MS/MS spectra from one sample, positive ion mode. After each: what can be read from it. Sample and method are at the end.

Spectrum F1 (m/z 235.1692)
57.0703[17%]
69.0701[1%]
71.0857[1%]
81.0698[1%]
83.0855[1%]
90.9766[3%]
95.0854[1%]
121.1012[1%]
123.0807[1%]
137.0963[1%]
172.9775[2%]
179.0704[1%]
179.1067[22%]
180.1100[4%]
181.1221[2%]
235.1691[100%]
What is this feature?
[M+H]+ of C15H22O2, probably 3,5-Ditert-butyl-4-hydroxybenzaldehyde, CC(C)(C)c1cc(C=O)cc(C(C)(C)C)c1O. Elutes at 325 s.
Fragment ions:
57.0703 C4H9+
69.0701 C5H9+
71.0857 C5H11+
81.0698 C6H9+
83.0855 C6H11+
95.0854 C7H11+
121.1012 C9H13+
123.0807 C8H11O+
137.0963 C9H13O+
179.1067 C11H15O2+
181.1221 C11H17O2+
235.1691 C15H23O2+ (precursor)
Ranked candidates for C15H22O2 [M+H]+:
3,5-Ditert-butyl-4-hydroxybenzaldehyde, CC(C)(C)c1cc(C=O)cc(C(C)(C)C)c1O, p=0.84
3,5-Di-tert-butylsalicylaldehyde, CC(C)(C)c1cc(C=O)c(O)c(C(C)(C)C)c1, p=0.06
something else, p=0.10

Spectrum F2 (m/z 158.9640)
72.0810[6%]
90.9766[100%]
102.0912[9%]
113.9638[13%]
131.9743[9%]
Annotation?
Likely inorganic or metal-containing ion. Elutes at 326 s.

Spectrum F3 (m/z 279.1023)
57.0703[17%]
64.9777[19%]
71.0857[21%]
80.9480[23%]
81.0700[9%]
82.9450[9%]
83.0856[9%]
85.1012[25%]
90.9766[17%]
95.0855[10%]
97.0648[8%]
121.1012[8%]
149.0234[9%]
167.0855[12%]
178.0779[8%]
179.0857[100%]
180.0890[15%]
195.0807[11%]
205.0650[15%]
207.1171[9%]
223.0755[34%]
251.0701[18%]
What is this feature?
Likely formula C18H14O3 ([M+H]+, ion C18H15O3+). A better scan would help confirm this. Elutes at 326 s.
Fragment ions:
81.0700 C6H9+
97.0648 C6H9O+
149.0234 C8H5O3+
167.0855 C13H11+
179.0857 C14H11+
195.0807 C14H11O+
205.0650 C15H9O+
207.1171 C16H15+
223.0755 C15H11O2+
251.0701 C16H11O3+
Ranked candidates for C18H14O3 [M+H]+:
2-ethoxy-3-phenylnaphthalene-1,4-dione, CCOC1=C(c2ccccc2)C(=O)c2ccccc2C1=O, p=0.25
2-ethoxy-6-phenylnaphthalene-1,4-dione, CCOC1=CC(=O)c2cc(-c3ccccc3)ccc2C1=O, p=0.04
something else, p=0.71

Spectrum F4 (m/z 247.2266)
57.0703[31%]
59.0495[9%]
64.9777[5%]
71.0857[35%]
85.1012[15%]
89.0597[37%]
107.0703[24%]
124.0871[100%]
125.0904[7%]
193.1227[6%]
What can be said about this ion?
Composition C14H31O3+; not identified further. Likely class: Organooxygen compounds. Elutes at 326 s.
Fragment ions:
57.0703 C4H9+
59.0495 C3H7O+
71.0857 C5H11+
85.1012 C6H13+
107.0703 C4H11O3+

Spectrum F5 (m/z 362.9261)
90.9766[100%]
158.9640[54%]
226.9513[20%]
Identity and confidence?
Likely salt cluster ion: C5H5O10Na6+. Elutes at 326 s.

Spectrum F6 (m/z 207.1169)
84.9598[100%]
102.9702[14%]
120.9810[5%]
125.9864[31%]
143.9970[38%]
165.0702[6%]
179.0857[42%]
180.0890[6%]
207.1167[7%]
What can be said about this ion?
Best ion formula, uncertain: C16H15+. Possibly formed in the source. Some main peaks are unassigned, so the spectrum may be mixed. Elutes at 328 s.

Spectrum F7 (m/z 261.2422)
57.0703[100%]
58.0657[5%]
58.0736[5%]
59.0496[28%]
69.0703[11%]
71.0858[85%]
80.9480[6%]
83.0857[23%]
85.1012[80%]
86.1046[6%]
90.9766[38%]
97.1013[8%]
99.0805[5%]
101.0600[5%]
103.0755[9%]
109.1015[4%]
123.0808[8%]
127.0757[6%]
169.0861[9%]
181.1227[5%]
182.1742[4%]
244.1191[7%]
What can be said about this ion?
Likely formula C15H32O3 ([M+H]+, ion C15H33O3+). Elutes at 328 s.
Fragment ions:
57.0703 C4H9+
59.0496 C3H7O+
69.0703 C5H9+
71.0858 C5H11+
83.0857 C6H11+
85.1012 C6H13+
97.1013 C7H13+
99.0805 C6H11O+
101.0600 C5H9O2+
103.0755 C5H11O2+
109.1015 C8H13+

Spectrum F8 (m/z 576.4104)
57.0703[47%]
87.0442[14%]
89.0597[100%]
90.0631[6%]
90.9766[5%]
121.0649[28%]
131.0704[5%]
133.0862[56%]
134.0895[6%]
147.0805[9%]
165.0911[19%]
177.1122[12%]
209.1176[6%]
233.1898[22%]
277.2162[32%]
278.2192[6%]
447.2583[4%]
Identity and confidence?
[M+NH4]+ of C30H54O9; best candidate, uncertain: Anapoe-X-114, CC(C)(C)CC(C)(C)c1ccc(OCCOCCOCCOCCOCCOCCOCCOCCO)cc1. Elutes at 329 s.
Fragment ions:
57.0703 C4H9+
87.0442 C4H7O2+
89.0597 C4H9O2+
121.0649 C8H9O+
131.0704 C6H11O3+
133.0862 C6H13O3+
147.0805 C10H11O+
165.0911 C10H13O2+
177.1122 C8H17O4+
209.1176 C12H17O3+
233.1898 C16H25O+
277.2162 C18H29O2+
447.2583 C22H39O9+
Ranked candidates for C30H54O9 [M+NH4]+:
Anapoe-X-114, CC(C)(C)CC(C)(C)c1ccc(OCCOCCOCCOCCOCCOCCOCCOCCO)cc1, p=0.52
CCCCCCCCc1ccc(OCCOCCOCCOCCOCCOCCOCCOCCO)cc1, p=0.11
something else, p=0.37

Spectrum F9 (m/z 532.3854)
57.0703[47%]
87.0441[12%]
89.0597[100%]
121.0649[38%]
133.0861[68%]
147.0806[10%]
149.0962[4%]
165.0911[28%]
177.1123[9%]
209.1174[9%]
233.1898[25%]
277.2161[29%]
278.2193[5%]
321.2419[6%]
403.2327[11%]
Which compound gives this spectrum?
[M+NH4]+ of C28H50O8, probably CC(C)(C)CC(C)(C)c1ccc(OCCOCCOCCOCCOCCOCCOCCO)cc1. Likely class: Benzene and substituted derivatives. Elutes at 330 s.
Fragment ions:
57.0703 C4H9+
87.0441 C4H7O2+
121.0649 C8H9O+
147.0806 C10H11O+
149.0962 C10H13O+
165.0911 C10H13O2+
209.1174 C12H17O3+
233.1898 C16H25O+
277.2161 C18H29O2+
403.2327 C20H35O8+
Ranked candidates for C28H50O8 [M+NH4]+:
CC(C)(C)CC(C)(C)c1ccc(OCCOCCOCCOCCOCCOCCOCCO)cc1, p=0.77
something else, p=0.23

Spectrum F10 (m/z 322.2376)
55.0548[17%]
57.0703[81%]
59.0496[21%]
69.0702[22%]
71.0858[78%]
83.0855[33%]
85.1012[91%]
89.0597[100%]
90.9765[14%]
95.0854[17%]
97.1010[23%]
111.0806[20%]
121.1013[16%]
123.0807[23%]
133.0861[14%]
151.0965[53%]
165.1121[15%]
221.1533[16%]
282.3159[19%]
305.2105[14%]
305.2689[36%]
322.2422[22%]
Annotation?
Likely formula C19H28O3 ([M+NH4]+, ion C19H32NO3+). Elutes at 331 s.
Fragment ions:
55.0548 C4H7+
57.0703 C4H9+
59.0496 C3H7O+
69.0702 C5H9+
71.0858 C5H11+
83.0855 C6H11+
85.1012 C6H13+
95.0854 C7H11+
97.1010 C7H13+
111.0806 C7H11O+
121.1013 C9H13+
123.0807 C8H11O+
221.1533 C14H21O2+
305.2105 C19H29O3+

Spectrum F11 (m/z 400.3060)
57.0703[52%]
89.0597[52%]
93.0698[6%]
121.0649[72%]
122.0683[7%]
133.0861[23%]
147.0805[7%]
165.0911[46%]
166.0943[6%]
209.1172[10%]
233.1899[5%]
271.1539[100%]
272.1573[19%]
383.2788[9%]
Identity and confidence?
[M+NH4]+ of C22H38O5, probably Triton X-45(n=4), CC(C)(C)CC(C)(C)c1ccc(OCCOCCOCCOCCO)cc1. Likely class: Benzene and substituted derivatives. Elutes at 332 s.
Fragment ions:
57.0703 C4H9+
93.0698 C7H9+
121.0649 C8H9O+
147.0805 C10H11O+
165.0911 C10H13O2+
209.1172 C12H17O3+
271.1539 C14H23O5+
383.2788 C22H39O5+
Ranked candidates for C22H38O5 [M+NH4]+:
Triton X-45(n=4), CC(C)(C)CC(C)(C)c1ccc(OCCOCCOCCOCCO)cc1, p=0.79
something else, p=0.21

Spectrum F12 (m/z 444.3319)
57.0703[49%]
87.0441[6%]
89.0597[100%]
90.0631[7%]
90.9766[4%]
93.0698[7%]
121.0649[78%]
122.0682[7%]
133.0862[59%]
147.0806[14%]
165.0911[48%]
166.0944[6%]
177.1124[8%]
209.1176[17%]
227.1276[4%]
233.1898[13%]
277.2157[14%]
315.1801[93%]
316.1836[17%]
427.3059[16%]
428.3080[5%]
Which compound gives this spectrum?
[M+NH4]+ of C24H42O6, probably CC(C)(C)CC(C)(C)c1ccc(OCCOCCOCCOCCOCCO)cc1. Likely class: Benzene and substituted derivatives. Elutes at 332 s.
Fragment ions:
57.0703 C4H9+
87.0441 C4H7O2+
93.0698 C7H9+
121.0649 C8H9O+
147.0806 C10H11O+
165.0911 C10H13O2+
209.1176 C12H17O3+
227.1276 C12H19O4+
233.1898 C16H25O+
315.1801 C16H27O6+
427.3059 C24H43O6+
Ranked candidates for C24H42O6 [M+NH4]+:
CC(C)(C)CC(C)(C)c1ccc(OCCOCCOCCOCCOCCO)cc1, p=0.76
something else, p=0.24

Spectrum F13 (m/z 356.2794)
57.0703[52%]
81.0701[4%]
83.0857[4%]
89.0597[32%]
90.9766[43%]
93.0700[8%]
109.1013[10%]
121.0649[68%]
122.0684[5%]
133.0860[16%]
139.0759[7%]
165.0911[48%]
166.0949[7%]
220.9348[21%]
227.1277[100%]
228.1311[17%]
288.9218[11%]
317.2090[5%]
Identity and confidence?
[M+NH4]+ of C20H34O4; best candidate, uncertain: CC(C)(C)CC(C)(C)c1ccc(OCCOCCOCCO)cc1. Elutes at 333 s.
Fragment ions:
57.0703 C4H9+
81.0701 C6H9+
83.0857 C6H11+
93.0700 C7H9+
109.1013 C8H13+
121.0649 C8H9O+
139.0759 C8H11O2+
165.0911 C10H13O2+
227.1277 C12H19O4+
Ranked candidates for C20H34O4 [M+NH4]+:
CC(C)(C)CC(C)(C)c1ccc(OCCOCCOCCO)cc1, p=0.70
something else, p=0.30

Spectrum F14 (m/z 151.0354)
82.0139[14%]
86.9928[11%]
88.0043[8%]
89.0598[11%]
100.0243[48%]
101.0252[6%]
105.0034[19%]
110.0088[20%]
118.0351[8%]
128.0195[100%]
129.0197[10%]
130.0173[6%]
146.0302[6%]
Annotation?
Likely magnesium adduct ion: MgC5H7N2O2+. Elutes at 333 s.

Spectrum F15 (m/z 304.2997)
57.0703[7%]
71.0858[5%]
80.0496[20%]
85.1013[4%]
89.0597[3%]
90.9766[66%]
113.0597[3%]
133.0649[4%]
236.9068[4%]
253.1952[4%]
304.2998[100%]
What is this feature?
Composition C21H38N+; not identified further. A better scan would help confirm this. Elutes at 333 s.

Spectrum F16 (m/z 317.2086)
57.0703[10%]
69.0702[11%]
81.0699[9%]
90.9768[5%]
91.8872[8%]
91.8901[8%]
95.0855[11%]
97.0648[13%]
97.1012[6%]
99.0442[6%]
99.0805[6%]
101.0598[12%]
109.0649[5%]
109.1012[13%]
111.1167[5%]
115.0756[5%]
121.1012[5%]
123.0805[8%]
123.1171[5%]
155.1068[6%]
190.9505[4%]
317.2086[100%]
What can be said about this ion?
Best ion formula, uncertain: C18H30NaO3+. A better scan would help confirm this. Elutes at 334 s.
Fragment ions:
57.0703 C4H9+
69.0702 C5H9+
81.0699 C6H9+
95.0855 C7H11+
97.0648 C6H9O+
97.1012 C7H13+
99.0442 C5H7O2+
99.0805 C6H11O+
101.0598 C5H9O2+
109.0649 C7H9O+
109.1012 C8H13+
111.1167 C8H15+
115.0756 C6H11O2+
121.1012 C9H13+
123.0805 C8H11O+
123.1171 C9H15+
155.1068 C9H15O2+
317.2086 C18H30NaO3+ (precursor)
Ranked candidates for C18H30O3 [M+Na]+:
8-(5-hexylfuran-2-yl)octanoic acid, CCCCCCc1ccc(CCCCCCCC(=O)O)o1, p=0.18
10-(5-butylfuran-2-yl)decanoic acid, CCCCc1ccc(CCCCCCCCCC(=O)O)o1, p=0.04
5-pentyl-2-furannonanoic acid, CCCCCc1ccc(CCCCCCCCC(=O)O)o1, p=0.03
something else, p=0.75

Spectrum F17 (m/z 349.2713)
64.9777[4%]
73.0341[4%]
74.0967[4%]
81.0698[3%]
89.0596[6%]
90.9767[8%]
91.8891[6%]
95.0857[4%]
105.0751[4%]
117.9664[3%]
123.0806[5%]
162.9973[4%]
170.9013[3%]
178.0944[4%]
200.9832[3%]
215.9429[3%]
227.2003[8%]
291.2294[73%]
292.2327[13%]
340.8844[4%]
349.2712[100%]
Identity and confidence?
Small ions: 123.0806 C8H11O+, 95.0857 C7H11+, 89.0596 C4H9O2+, 74.0967 C4H12N+. Formula: undetermined. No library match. Elutes at 334 s.

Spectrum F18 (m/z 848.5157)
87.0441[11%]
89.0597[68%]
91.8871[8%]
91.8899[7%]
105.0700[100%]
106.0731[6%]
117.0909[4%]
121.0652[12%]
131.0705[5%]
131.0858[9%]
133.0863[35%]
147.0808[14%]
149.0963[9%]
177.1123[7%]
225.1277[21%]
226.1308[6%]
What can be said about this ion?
Likely formula C46H70O13 ([M+NH4]+, ion C46H74NO13+). Elutes at 335 s.
Fragment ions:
87.0441 C4H7O2+
105.0700 C8H9+
117.0909 C6H13O2+
121.0652 C8H9O+
131.0705 C6H11O3+
131.0858 C10H11+
147.0808 C10H11O+
149.0963 C10H13O+
225.1277 C16H17O+
Ranked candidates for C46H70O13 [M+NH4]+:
CC(OCCOCCOCCOCCOCCOCCOCCOCCOCCOCCOCCOCCOc1ccc(C(C)c2ccccc2)cc1)c1ccccc1 (in silico), p=0.11
something else, p=0.89

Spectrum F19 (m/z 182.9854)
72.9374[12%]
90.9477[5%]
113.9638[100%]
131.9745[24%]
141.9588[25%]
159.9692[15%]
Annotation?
Likely inorganic or metal-containing ion. Elutes at 336 s.

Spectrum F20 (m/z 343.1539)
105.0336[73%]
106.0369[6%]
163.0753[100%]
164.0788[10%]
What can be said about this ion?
[M+H]+ of C20H22O5; best candidate, uncertain: Di(propylene glycol) dibenzoate, CC(COCC(C)OC(=O)c1ccccc1)OC(=O)c1ccccc1. Likely class: Benzene and substituted derivatives. Elutes at 337 s.
Fragment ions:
105.0336 C7H5O+
163.0753 C10H11O2+
Ranked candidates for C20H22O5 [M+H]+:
Di(propylene glycol) dibenzoate, CC(COCC(C)OC(=O)c1ccccc1)OC(=O)c1ccccc1, p=0.61
2-(2-benzoyloxypropoxy)propyl benzoate, CC(COC(=O)c1ccccc1)OCC(C)OC(=O)c1ccccc1, p=0.11
3-(3-benzoyloxypropoxy)propyl benzoate, O=C(OCCCOCCCOC(=O)c1ccccc1)c1ccccc1, p=0.10
2-(1-benzoyloxypropan-2-yloxy)propyl benzoate, CC(COC(=O)c1ccccc1)OC(C)COC(=O)c1ccccc1, p=0.09
something else, p=0.09

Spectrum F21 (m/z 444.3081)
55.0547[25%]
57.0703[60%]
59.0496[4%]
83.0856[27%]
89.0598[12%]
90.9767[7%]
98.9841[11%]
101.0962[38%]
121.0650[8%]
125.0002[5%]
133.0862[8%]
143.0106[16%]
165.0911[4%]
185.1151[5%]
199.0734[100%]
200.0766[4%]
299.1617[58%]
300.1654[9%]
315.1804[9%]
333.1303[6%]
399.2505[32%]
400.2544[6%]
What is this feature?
Likely formula C20H43O7P ([M+NH4]+, ion C20H47NO7P+). Elutes at 337 s.
Fragment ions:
55.0547 C4H7+
57.0703 C4H9+
59.0496 C3H7O+
83.0856 C6H11+
89.0598 C4H9O2+
98.9841 H4O4P+
101.0962 C6H13O+
121.0650 C8H9O+
125.0002 C2H6O4P+
133.0862 C6H13O3+
143.0106 C2H8O5P+
165.0911 C10H13O2+
199.0734 C6H16O5P+
299.1617 C12H28O6P+
399.2505 C18H40O7P+

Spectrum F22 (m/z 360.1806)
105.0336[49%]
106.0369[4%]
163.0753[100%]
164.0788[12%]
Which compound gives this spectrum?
[M+NH4]+ of C20H22O5; best candidate, uncertain: Di(propylene glycol) dibenzoate, CC(COCC(C)OC(=O)c1ccccc1)OC(=O)c1ccccc1. Likely class: Benzene and substituted derivatives. Elutes at 337 s.
Fragment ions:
105.0336 C7H5O+
163.0753 C10H11O2+
Ranked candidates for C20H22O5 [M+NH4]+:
Di(propylene glycol) dibenzoate, CC(COCC(C)OC(=O)c1ccccc1)OC(=O)c1ccccc1, p=0.63
2-(2-benzoyloxypropoxy)propyl benzoate, CC(COC(=O)c1ccccc1)OCC(C)OC(=O)c1ccccc1, p=0.14
2-(1-benzoyloxypropan-2-yloxy)propyl benzoate, CC(COC(=O)c1ccccc1)OC(C)COC(=O)c1ccccc1, p=0.06
3-(3-benzoyloxypropoxy)propyl benzoate, O=C(OCCCOCCCOC(=O)c1ccccc1)c1ccccc1, p=0.04
something else, p=0.13

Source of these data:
This injection: blank or medium control
